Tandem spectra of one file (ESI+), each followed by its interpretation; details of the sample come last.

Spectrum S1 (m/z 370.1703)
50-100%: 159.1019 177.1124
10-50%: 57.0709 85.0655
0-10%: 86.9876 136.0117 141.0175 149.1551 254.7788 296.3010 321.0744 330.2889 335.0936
Low-mass fragments fit 85.0655 C5H9O+, 57.0709 C4H9+. Observed at 6.8 min.

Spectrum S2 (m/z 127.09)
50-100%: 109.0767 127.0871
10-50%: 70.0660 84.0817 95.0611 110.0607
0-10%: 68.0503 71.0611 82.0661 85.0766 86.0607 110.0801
Not annotated. Observed at 7.2 min.

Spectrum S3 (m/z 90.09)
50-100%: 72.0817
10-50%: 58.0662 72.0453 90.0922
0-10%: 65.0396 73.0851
Unknown. Observed at 7.3 min.

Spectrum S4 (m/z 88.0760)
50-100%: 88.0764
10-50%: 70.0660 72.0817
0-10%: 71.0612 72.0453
Low-mass fragments fit 72.0817 C4H10N+, 72.0453 C3H6NO+, 70.0660 C4H8N+. Observed at 7.4 min.

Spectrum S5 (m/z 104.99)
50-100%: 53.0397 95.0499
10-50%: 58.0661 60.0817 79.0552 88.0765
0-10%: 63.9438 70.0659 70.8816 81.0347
Not annotated. Observed at 7.5 min.

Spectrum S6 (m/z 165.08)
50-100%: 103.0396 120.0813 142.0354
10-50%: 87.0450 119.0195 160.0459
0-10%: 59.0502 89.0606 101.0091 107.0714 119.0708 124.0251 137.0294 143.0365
Low-mass fragments fit 120.0813 C8H10N+. Observed at 7.7 min.

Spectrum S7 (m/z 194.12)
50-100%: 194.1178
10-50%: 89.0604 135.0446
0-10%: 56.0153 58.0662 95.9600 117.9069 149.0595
Low-mass fragments fit 89.0604 C4H9O2+, 58.0662 C3H8N+. Observed at 8.2 min.

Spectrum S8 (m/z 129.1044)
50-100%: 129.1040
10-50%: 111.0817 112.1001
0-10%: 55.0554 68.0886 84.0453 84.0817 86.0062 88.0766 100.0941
Low-mass fragments fit 88.0766 C4H10NO+, 84.0817 C5H10N+, 84.0453 C4H6NO+, 55.0554 C4H7+. Observed at 8.3 min.

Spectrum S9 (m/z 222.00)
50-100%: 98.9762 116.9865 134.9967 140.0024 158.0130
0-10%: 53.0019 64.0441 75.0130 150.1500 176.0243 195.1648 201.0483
Likely metal adduct ion. Confidence 0.60. Observed at 8.6 min.

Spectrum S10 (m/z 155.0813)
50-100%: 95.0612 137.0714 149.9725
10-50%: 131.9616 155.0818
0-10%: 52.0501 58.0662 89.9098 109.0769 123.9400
Low-mass fragments fit 95.0612 C5H7N2+. Observed at 8.9 min.

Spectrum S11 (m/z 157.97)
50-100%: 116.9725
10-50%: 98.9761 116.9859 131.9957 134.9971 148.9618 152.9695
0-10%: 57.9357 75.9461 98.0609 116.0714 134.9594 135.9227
Likely inorganic or metal-containing ion. Confidence 0.80. Observed at 9.1 min.

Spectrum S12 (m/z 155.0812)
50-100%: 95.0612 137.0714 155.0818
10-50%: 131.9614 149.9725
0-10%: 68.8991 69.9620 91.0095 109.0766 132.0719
Low-mass fragments fit 95.0612 C5H7N2+. Observed at 9.5 min.

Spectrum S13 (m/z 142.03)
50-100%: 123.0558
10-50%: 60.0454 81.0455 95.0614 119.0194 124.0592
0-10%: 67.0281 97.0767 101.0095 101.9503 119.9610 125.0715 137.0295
Low-mass fragments fit 95.0614 C5H7N2+, 81.0455 C4H5N2+. Observed at 9.8 min.

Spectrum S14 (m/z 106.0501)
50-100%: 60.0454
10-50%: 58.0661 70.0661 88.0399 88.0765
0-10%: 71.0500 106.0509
Low-mass fragments fit 88.0399 C3H6NO2+, 60.0454 C2H6NO+, 58.0661 C3H8N+. Observed at 9.8 min.

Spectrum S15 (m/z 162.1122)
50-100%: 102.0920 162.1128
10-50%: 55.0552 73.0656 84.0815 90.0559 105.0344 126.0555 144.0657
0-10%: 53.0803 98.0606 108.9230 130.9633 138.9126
Low-mass fragments fit 90.0559 C3H8NO2+, 84.0815 C5H10N+, 73.0656 C4H9O+, 55.0552 C4H7+. Observed at 9.8 min.

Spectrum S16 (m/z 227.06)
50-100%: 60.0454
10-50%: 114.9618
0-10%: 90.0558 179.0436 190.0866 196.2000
Low-mass fragments fit 60.0454 C2H6NO+. Observed at 10.1 min.

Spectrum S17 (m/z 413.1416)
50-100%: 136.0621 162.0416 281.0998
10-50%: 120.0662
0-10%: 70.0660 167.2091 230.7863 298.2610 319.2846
Low-mass fragments fit 120.0662 C4H10NO3+. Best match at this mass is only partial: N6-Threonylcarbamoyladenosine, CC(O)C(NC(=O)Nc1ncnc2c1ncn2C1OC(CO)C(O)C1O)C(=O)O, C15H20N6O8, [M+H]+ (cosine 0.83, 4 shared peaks). Observed at 10.3 min.

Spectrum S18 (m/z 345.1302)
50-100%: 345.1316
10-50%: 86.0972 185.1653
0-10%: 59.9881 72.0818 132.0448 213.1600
Low-mass fragments fit 86.0972 C5H12N+, 72.0818 C4H10N+. Observed at 10.3 min.

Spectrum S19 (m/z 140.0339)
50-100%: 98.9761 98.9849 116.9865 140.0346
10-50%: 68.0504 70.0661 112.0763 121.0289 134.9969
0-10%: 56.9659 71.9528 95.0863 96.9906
Low-mass fragments fit 68.0504 C4H6N+. Observed at 10.3 min.

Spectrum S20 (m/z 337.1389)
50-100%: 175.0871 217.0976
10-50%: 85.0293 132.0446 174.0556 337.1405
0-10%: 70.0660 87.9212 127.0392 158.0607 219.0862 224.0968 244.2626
Low-mass fragments fit 85.0293 C4H5O2+, 70.0660 C4H8N+. Observed at 10.5 min.

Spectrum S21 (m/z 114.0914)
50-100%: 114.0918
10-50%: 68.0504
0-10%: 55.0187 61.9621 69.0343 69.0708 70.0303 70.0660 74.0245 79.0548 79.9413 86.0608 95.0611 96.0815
Low-mass fragments fit 96.0815 C6H10N+, 86.0608 C4H8NO+, 70.0660 C4H8N+, 69.0708 C5H9+, 69.0343 C4H5O+, 68.0504 C4H6N+, 55.0187 C3H3O+. Observed at 10.5 min.

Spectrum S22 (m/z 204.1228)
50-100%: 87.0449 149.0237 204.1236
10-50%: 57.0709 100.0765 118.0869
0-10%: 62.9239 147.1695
Low-mass fragments fit 118.0869 C5H12NO2+, 100.0765 C5H10NO+, 87.0449 C4H7O2+, 57.0709 C4H9+. Observed at 11.7 min.

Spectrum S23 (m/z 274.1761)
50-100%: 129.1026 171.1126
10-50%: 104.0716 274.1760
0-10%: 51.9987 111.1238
Low-mass fragments fit 104.0716 C4H10NO2+. Observed at 12.2 min.

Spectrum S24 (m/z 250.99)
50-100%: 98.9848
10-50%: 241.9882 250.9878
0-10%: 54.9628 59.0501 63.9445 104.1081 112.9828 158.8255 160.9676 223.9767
Likely inorganic or metal-containing ion. Confidence 0.80. Observed at 12.2 min.

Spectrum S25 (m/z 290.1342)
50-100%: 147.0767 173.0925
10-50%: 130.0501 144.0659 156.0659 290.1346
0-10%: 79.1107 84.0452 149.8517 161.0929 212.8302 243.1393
Low-mass fragments fit 173.0925 C7H13N2O3+, 161.0929 C6H13N2O3+, 147.0767 C5H11N2O3+, 144.0659 C6H10NO3+, 130.0501 C5H8NO3+, 84.0452 C4H6NO+. Observed at 12.3 min.

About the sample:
Organism: Mesorhizobium_sp
Instrument: Q Exactive
Preparation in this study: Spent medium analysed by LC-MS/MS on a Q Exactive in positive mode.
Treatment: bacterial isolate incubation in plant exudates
Method: Q Exactive, positive mode, LC-MS/MS
Strain: URHA0056
Material: spent medium
Project: Avena isolates exudates uptake
Keywords: Avena, isolates, exudates, uptake
